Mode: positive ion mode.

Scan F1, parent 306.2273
picco 59.049 int. 18 "C3H7O+"
picco 95.049 int. 57 "C6H7O+"
picco 95.085 int. 53 "C7H11+"
picco 99.044 int. 64 "C5H7O2+"
picco 103.039 int. 29 "C4H7O3+"
picco 105.033 int. 17 "C7H5O+"
picco 107.085 int. 23 "C8H11+"
picco 109.065 int. 21 "C7H9O+"
picco 109.101 int. 23 "C8H13+"
picco 111.080 int. 48 "C7H11O+"
picco 113.060 int. 100 "C6H9O2+"
picco 114.063 int. 28
picco 123.044 int. 62 "C7H7O2+"
picco 125.060 int. 18 "C7H9O2+"
picco 125.096 int. 22
picco 127.039 int. 57 "C6H7O3+"
picco 139.039 int. 27 "C7H7O3+"
picco 149.096 int. 71 "C10H13O+"
picco 153.091 int. 54 "C9H13O2+"
picco 167.107 int. 20 "C10H15O2+"
picco 181.049 int. 25
picco 189.127 int. 18 "C13H17O+"
picco 207.100 int. 22
picco 207.138 int. 78 "C13H19O2+"
picco 225.148 int. 74 "C13H21O3+"
picco 265.066 int. 20
picco 265.105 int. 25
picco 265.141 int. 62
Which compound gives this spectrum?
Tentative composition C15H32NO5+. The call may need more than this one scan. RT = 1.1 min

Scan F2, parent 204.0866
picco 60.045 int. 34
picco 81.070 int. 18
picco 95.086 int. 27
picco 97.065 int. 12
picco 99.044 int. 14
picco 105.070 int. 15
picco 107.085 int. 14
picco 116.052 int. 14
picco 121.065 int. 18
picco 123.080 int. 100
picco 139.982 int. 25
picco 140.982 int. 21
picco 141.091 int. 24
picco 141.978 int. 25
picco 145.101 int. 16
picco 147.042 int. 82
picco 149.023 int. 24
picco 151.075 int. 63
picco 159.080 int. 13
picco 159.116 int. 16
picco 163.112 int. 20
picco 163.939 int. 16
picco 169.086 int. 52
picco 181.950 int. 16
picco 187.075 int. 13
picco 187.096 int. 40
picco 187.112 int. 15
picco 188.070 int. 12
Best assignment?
Ion formula C8H14NO5+; adduct and structure open. A better scan would help confirm this. Much of the strong signal is not assigned to this ion. RT = 1.1 min

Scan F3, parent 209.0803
picco 55.018 int. 28 "C3H3O+"
picco 84.960 int. 25
picco 93.070 int. 12 "C7H9+"
picco 95.049 int. 11 "C6H7O+"
picco 99.044 int. 13 "C5H7O2+"
picco 107.085 int. 14 "C8H11+"
picco 109.065 int. 21 "C7H9O+"
picco 121.065 int. 21 "C8H9O+"
picco 121.101 int. 13 "C9H13+"
picco 123.080 int. 19 "C8H11O+"
picco 145.028 int. 11 "C9H5O2+"
picco 149.060 int. 23 "C9H9O2+"
picco 149.096 int. 21
picco 151.075 int. 29 "C9H11O2+"
picco 151.112 int. 11
picco 163.075 int. 12 "C10H11O2+"
picco 166.062 int. 12 "C9H10O3+•"
picco 167.977 int. 15
picco 169.049 int. 15 "C8H9O4+"
picco 177.054 int. 53 "C10H9O3+"
picco 178.062 int. 37 "C10H10O3+•"
picco 181.085 int. 19 "C10H13O3+"
picco 185.987 int. 21
picco 186.965 int. 30
picco 191.070 int. 23 "C11H11O3+"
picco 191.106 int. 17
picco 194.057 int. 36 "C10H10O4+•"
picco 209.080 int. 100 "C11H13O4+ (precursor)"
Annotation?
Ion formula C11H13O4+; adduct and structure open. A better scan would help confirm this. RT = 1.1 min

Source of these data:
Source given for the study: built environment
Mass spectrometer: Q Exactive
Sample: material: linoleum surface swab; surface location: floor_addIfOfficeOrLab; setting: office building; extract: 50% ethanol; method: C18 positive ESI Q Exactive Plus
Title: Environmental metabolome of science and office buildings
Keywords: built environment
